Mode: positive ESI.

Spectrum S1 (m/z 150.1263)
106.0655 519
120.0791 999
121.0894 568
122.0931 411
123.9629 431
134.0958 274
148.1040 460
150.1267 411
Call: Ion formula probably C10H16N+. Much of the strong signal is not assigned to this ion. tR 9.0 min.

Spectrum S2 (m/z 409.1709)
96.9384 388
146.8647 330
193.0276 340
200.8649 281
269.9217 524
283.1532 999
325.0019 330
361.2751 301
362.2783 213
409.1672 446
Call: Ion formula probably C21H26N2NaO5+. Another ion of the same compound would help confirm this. Much of the strong signal is not assigned to this ion. tR 5.3 min.

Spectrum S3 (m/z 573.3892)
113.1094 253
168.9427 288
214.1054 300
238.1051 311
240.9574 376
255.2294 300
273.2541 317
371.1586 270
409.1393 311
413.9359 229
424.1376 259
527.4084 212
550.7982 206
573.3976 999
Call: Not annotated. tR 7.5 min.

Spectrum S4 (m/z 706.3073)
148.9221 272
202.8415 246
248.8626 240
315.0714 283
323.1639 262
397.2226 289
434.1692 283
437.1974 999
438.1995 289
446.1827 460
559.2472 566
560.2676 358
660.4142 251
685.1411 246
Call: Unassigned. tR 5.7 min.

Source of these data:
Mass spectrometer: maXis
Preparation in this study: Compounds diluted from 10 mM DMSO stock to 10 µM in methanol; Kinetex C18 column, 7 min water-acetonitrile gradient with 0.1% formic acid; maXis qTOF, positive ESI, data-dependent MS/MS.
Run type: standard
Method: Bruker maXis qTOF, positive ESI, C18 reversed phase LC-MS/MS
Material: natural product library compound MLS000863647
Project: NIH Natural Products Library
